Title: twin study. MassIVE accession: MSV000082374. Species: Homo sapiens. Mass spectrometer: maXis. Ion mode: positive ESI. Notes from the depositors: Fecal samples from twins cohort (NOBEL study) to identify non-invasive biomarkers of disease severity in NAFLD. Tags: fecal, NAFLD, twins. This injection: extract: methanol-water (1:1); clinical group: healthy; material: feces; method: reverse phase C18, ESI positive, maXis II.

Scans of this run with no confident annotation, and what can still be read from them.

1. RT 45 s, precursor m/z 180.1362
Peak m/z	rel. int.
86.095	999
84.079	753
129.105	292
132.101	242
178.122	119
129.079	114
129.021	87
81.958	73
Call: By mass alone: 86.095 C5H12N+, 84.079 C5H10N+.

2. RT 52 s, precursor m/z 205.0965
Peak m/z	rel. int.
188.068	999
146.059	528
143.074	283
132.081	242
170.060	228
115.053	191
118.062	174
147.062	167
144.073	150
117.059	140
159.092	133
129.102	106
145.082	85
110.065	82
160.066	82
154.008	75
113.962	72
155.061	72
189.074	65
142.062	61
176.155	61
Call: Precursor loses NH3 to 188.068, H2O + NH3 to 170.060. Likely Tryptophan, NC(Cc1c[nH]c2ccccc12)C(=O)O (C11H12N2O2, [M+H]+). Likely class: Indoles and derivatives. This scan alone may not settle the call. Estimated probability 0.87.
Candidates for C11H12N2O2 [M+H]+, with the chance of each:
  Tryptophan, NC(Cc1c[nH]c2ccccc12)C(=O)O 87%
  something else 13%

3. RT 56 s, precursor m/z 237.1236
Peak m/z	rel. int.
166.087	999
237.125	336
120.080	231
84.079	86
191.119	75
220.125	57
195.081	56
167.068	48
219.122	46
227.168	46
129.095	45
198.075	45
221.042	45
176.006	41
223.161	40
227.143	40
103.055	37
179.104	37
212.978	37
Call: Ion C12H17N2O3+, likely [M+H]+ of C12H16N2O3; structure open. This scan alone may not settle the call. Estimated probability 0.93.
Candidates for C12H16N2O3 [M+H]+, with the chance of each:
  Ala-phe, CC(N)C(=O)NC(Cc1ccccc1)C(=O)O 23%
  beta-Ala-Phe, NCCC(=O)NC(Cc1ccccc1)C(=O)O 5%
  something else 72%

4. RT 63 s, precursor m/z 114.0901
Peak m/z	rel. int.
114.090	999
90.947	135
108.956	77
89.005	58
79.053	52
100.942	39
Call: Precursor loses H2O + NH3 to 79.053. Ion formula C6H12NO+; adduct and structure open. This scan alone may not settle the call.

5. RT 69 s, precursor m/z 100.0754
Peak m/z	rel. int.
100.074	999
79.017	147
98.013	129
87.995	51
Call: Ion formula probably C5H10NO+.

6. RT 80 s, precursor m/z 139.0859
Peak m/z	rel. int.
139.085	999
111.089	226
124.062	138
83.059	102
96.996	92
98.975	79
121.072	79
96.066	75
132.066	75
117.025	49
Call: Ion C7H11N2O+, likely [M+H]+ of C7H10N2O; structure open.

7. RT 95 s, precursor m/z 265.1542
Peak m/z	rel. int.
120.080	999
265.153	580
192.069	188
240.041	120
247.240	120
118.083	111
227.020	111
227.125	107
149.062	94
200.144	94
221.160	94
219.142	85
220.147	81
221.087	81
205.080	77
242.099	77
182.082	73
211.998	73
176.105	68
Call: Ion C14H21N2O3+, likely [M+H]+ of C14H20N2O3; structure open. Estimated probability 0.87.
Candidates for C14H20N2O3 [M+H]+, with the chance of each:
  Phenylalanylvaline, CC(C)C(NC(=O)C(N)Cc1ccccc1)C(=O)O 13%
  something else 87%

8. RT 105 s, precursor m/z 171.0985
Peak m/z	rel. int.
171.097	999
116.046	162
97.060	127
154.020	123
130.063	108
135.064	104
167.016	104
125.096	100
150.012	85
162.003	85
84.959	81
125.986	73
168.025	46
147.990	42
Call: Ion formula probably C7H16NaO3+. This scan alone may not settle the call.

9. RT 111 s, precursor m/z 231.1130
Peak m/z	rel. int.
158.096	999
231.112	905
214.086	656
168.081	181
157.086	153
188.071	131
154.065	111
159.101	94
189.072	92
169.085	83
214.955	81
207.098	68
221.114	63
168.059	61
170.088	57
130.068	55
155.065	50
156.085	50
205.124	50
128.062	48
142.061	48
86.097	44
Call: Precursor loses NH3 to 214.086. Likely Tetrahydroharman-3-carboxylic acid, CC1NC(C(=O)O)Cc2c1[nH]c1ccccc21 (C13H14N2O2, [M+H]+). Likely class: Harmala alkaloids. This scan alone may not settle the call. Estimated probability 0.80.
Candidates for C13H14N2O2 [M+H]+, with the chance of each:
  Tetrahydroharman-3-carboxylic acid, CC1NC(C(=O)O)Cc2c1[nH]c1ccccc21 80%
  something else 20%

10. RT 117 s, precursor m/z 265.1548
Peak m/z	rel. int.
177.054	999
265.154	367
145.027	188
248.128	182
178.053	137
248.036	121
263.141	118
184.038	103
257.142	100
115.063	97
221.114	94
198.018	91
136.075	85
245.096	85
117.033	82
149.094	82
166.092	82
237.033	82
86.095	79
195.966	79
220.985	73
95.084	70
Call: Precursor loses NH3 to 248.128. [M+H]+ of C14H20N2O3; probably Feruloylputrescine, COc1cc(C=CC(=O)NCCCCN)ccc1O or a near isomer. Estimated probability 0.76.
Candidates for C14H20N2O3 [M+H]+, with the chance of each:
  Feruloylputrescine, COc1cc(C=CC(=O)NCCCCN)ccc1O 47%
  COc1ccc(C=CC(=O)NCCCCN)cc1O 12%
  something else 41%

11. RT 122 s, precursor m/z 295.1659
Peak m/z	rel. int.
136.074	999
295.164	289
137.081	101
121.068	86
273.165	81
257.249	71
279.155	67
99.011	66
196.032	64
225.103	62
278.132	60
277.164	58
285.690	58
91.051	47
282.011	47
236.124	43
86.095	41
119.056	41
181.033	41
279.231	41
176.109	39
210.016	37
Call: [M+H]+ of C15H22N2O4; a weak lead is H-Tyr-Ile-OH, CCC(C)C(NC(=O)C(N)Cc1ccc(O)cc1)C(=O)O or something close to it. Estimated probability 0.59.

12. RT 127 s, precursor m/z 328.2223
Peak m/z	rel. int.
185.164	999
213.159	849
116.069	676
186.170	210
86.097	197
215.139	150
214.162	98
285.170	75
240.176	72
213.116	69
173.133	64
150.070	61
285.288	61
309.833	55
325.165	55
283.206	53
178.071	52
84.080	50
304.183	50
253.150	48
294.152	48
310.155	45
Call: [M+H]+ of C16H29N3O4; a weak lead is Ile-Val-Pro, CCC(C)C(N)C(=O)NC(C(=O)N1CCCC1C(=O)O)C(C)C or something close to it. Estimated probability 0.52.
Candidates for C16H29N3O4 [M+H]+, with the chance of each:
  Val-Leu-Pro, CC(C)CC(NC(=O)C(N)C(C)C)C(=O)N1CCCC1C(=O)O 29%
  Val-Ile-Pro, CCC(C)C(NC(=O)C(N)C(C)C)C(=O)N1CCCC1C(=O)O 14%
  Ile-Val-Pro, CCC(C)C(N)C(=O)NC(C(=O)N1CCCC1C(=O)O)C(C)C 6%
  Leu-Val-Pro, CC(C)CC(N)C(=O)NC(C(=O)N1CCCC1C(=O)O)C(C)C 5%
  something else 46%

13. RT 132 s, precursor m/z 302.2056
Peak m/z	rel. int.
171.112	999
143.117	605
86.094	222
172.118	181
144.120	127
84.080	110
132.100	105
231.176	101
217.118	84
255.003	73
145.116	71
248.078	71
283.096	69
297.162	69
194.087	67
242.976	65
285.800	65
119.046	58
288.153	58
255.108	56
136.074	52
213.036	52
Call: Ion C14H28N3O4+, likely [M+H]+ of C14H27N3O4; structure open. This scan alone may not settle the call. Estimated probability 0.86.
Candidates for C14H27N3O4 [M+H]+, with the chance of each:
  Ala-Ile-Val, CCC(C)C(NC(=O)C(C)N)C(=O)NC(C(=O)O)C(C)C 31%
  Ile-Ala-Val, CCC(C)C(N)C(=O)NC(C)C(=O)NC(C(=O)O)C(C)C 9%
  Ala-Leu-Val, CC(C)CC(NC(=O)C(C)N)C(=O)NC(C(=O)O)C(C)C 6%
  Leu-Ala-Val, CC(C)CC(N)C(=O)NC(C)C(=O)NC(C(=O)O)C(C)C 5%
  something else 49%

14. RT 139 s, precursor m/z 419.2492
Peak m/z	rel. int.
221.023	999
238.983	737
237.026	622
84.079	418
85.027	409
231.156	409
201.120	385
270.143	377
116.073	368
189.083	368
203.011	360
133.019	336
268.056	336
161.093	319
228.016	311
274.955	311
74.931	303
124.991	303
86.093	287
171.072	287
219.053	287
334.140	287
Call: Ion formula probably C18H35N4O7+. This scan alone may not settle the call.

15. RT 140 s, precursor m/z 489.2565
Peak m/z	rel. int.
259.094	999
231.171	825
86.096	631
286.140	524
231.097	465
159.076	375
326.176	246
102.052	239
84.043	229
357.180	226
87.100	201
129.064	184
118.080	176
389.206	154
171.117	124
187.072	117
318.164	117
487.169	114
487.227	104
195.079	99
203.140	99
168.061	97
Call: Assigned ions: 357.180 C20H25N2O4+, 326.176 C20H24NO3+, 231.097 C9H15N2O5+, 159.076 C6H11N2O3+, 129.064 C5H9N2O2+, 86.096 C5H12N+. Ion formula probably C21H37N4O9+. Estimated probability 0.56.
